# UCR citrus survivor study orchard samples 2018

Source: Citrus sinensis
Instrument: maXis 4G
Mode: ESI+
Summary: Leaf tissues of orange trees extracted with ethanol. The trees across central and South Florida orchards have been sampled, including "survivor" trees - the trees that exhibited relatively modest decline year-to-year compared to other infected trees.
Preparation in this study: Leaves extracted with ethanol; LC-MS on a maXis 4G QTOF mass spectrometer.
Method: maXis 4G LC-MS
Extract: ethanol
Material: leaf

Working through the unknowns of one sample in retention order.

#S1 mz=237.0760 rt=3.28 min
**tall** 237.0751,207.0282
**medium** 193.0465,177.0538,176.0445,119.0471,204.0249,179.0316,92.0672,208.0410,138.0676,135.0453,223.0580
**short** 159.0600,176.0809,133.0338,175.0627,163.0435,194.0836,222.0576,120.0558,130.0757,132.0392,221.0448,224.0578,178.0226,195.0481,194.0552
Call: Composition C12H13O5+; not identified further.

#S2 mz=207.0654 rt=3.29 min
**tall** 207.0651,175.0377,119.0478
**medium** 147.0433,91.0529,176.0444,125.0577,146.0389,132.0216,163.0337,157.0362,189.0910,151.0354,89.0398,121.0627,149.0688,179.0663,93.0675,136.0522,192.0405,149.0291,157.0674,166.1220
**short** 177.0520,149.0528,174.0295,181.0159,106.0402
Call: Composition C11H11O4+; not identified further.

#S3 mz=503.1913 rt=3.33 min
**tall** 177.0546 [C10H9O3+],259.0976,229.0868 [C14H13O3+],415.1750 [C23H27O7+ (C3H4O3 lost)],503.1889 [C26H31O10+ (precursor)],445.1860 [C24H29O8+ (C2H2O2 lost)],143.0858 [C11H11+],145.0291 [C9H5O2+],443.1679 [C24H27O8+ (C2H4O2 lost)],425.1554
**medium** 487.1988,217.1565,397.1646 [C23H25O6+],461.1865,243.1010 [C15H15O3+],369.1674,223.1130,313.1113 [C11H21O10+],167.0847 [C13H11+],319.1230,331.1192,151.0743 [C9H11O2+],387.1713,341.1755 [C21H25O4+],260.0989,239.0694 [C15H11O3+],469.1836,195.0797 [C14H11O+]
Call: Likely formula C26H30O10 ([M+H]+, ion C26H31O10+).

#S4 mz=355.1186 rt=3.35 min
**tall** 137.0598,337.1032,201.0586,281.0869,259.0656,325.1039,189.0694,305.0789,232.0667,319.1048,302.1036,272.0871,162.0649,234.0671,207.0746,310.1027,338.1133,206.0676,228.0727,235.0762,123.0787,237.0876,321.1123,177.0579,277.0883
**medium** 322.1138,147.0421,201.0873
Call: Best ion formula, uncertain: C20H19O6+. Much of the strong signal is not assigned to this ion.

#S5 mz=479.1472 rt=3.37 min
**tall** 251.0676 [C14H12NaO3+],269.0809 [C16H13O4+]
**medium** 252.0709
**short** 270.0807,249.0710,127.0363,253.0761,371.1010,145.0517,149.0969,431.2010,135.0811,251.0273
Call: Best ion formula, uncertain: C28H24NaO6+. This scan alone may not settle the call.

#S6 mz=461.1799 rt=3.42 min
**tall** 147.0438 [C9H7O2+],230.0903 [C10H11F3N3+],105.0326 [C7H5O+]
**medium** 229.0893,279.1047,425.1538 [C23H21F2N3O3+•],443.1731,461.1778 [C23H24F3N4O3+ (precursor)],309.1482 [C20H21O3+],351.1593,263.1424 [C19H19O+],191.0850 [C15H11+],383.1471 [C21H18F3N4+ (C2H6O3 lost)],178.0807,123.1188,267.0692,189.0695 [C15H9+],175.1489,347.1310,352.1604 [C21H20F2N3+],220.0885,413.1523 [C22H21F2N3O3+•],167.0788 [C6H10F3N2+],407.1521,349.1458,369.1282,431.1679 [C22H22F3N4O2+ (CH2O lost)],257.0879 [C15H11F2N2+]
Call: Best ion formula, uncertain: C23H24F3N4O3+.

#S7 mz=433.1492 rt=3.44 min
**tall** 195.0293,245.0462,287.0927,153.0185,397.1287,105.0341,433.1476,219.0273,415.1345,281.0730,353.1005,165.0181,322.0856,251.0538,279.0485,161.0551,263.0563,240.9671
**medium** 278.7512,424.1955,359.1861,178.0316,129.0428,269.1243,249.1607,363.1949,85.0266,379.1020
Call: Composition C22H25O9+; not identified further.

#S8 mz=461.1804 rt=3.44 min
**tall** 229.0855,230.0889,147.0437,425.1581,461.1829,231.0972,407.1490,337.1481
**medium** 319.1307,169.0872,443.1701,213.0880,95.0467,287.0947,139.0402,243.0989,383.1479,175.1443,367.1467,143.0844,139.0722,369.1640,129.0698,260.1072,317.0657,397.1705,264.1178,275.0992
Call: Losses from the precursor: H2O to 443.1701, 2 H2O to 425.1581, 3 H2O to 407.1490. By mass alone: 129.0698 C10H9+.

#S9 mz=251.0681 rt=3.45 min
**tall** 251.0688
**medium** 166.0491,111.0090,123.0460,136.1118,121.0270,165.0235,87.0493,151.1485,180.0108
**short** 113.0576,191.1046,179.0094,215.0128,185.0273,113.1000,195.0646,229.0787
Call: Best ion formula, uncertain: C14H12NaO3+. May be an in-source fragment.

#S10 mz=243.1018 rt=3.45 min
**tall** 243.1025 [C15H15O3+ (precursor)],189.0557,131.0496 [C9H7O+]
**medium** 201.0541 [C12H9O3+ (C3H6 lost)],175.0391 [C10H7O3+ (C5H8 lost)],187.0395 [C11H7O3+ (C4H8 lost)],190.0593
**short** 213.0554 [C13H9O3+ (C2H6 lost)],145.0662,173.0571,147.0437 [C9H7O2+ (C6H8O lost)],159.0473,174.0609,203.0734,117.0734,211.0763,215.0741,188.0390,132.0520,213.0882,143.0502,184.0881,115.0524,172.0910,202.0671,212.0841,229.0847 [C14H13O3+ (CH2 lost)],215.1062 [C14H15O2+ (CO lost)]
Call: Composition C15H15O3+; not identified further. This scan alone may not settle the call.

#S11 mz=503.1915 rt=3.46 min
**tall** 259.0967 [C15H15O4+],177.0544 [C10H9O3+],345.0981 [C18H17O7+],145.0287 [C9H5O2+]
**medium** 229.0884,229.0531,243.0977,443.1680 [C24H27O8+ (C2H4O2 lost)],369.1724,261.1262 [C19H17O+],461.1720,289.0555 [C11H13O9+],339.1604 [C21H23O4+],260.1003,189.0537 [C11H9O3+],227.0694 [C14H11O3+],503.1960 [C26H31O10+ (precursor)],279.1393,458.1340,285.1164 [C10H21O9+],162.0603,241.1263,169.1000,245.1376 [C12H21O5+],249.0878,425.1641,339.1211 [C20H19O5+],411.1829
Call: Best ion formula, uncertain: C26H31O10+.

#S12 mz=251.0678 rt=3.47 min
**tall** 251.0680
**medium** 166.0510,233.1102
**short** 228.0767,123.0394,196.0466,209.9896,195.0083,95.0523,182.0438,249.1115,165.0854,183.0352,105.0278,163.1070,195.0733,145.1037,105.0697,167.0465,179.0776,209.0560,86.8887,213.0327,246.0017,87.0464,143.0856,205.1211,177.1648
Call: Best ion formula, uncertain: C14H12NaO3+. May be an in-source fragment.

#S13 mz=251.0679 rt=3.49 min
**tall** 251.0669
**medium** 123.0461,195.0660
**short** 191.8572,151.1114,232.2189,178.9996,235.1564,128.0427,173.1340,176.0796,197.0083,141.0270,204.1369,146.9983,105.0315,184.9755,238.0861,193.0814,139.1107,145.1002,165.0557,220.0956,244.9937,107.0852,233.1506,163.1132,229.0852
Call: Best ion formula, uncertain: C14H12NaO3+. May be an in-source fragment.

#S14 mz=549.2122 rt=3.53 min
**tall** 339.1230 [C20H19O5+],153.0551 [C8H9O3+],340.1306 [C20H20O5+•],307.0954 [C19H15O4+],167.0702 [C9H11O3+]
**medium** 370.1394 [C21H22O6+•],216.0802,308.1017,341.1342,161.0578,174.0658,179.0712,210.0875 [C11H14O4+•],125.0617,209.0829,389.1213 [C20H21O8+],187.0744 [C12H11O2+],154.0574,204.0795,181.0865 [C10H13O3+],119.0479,251.1011,191.0748,149.0604 [C9H9O2+],235.0734,177.0530,261.0894,151.0790
Call: Best ion formula, uncertain: C31H33O9+.

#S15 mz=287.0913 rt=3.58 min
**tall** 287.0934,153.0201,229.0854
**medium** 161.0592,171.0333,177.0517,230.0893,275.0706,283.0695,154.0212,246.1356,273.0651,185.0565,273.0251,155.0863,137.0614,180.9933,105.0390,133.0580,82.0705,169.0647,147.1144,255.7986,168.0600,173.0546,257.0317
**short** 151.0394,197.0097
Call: Unassigned.

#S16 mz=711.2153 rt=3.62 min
**tall** 405.1191 [C20H21O9+],375.0710 [C18H15O9+],406.1195
**medium** 711.2206 [C32H39O18+ (precursor)],390.0937,347.0739,207.0652 [C11H11O4+],229.0844,519.1158,151.0385 [C8H7O3+],177.0557
**short** 325.1064 [C19H17O5+],376.0699,205.0541,407.1249,337.1133,167.0725,360.0483,208.0711,203.0723,405.0682,329.0671,205.1002,145.0255,383.1092,357.0588,369.0938,127.0389
Call: Likely formula C32H38O18 ([M+H]+, ion C32H39O18+).

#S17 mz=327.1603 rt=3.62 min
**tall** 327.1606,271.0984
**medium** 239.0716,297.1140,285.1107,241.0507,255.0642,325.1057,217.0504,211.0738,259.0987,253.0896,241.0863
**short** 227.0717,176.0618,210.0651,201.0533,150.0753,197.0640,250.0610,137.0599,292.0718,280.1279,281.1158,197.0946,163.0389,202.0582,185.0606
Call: Composition C20H23O4+; not identified further. This scan alone may not settle the call.

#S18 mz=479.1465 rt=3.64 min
**tall** 251.0681 [C14H12NaO3+]
**medium** 269.0763,252.0718,270.0792
**short** 371.0982,251.1625,223.1272,289.0592,273.0706,229.0848,435.1544,231.1029,145.1064,116.0660,253.1006
Call: Best ion formula, uncertain: C28H24NaO6+. This scan alone may not settle the call.

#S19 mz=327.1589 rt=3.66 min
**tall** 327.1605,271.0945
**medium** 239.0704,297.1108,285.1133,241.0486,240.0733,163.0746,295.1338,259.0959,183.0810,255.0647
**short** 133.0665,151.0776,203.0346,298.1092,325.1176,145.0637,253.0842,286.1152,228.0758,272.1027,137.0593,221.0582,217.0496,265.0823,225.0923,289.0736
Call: Likely formula C20H22O4 ([M+H]+, ion C20H23O4+).
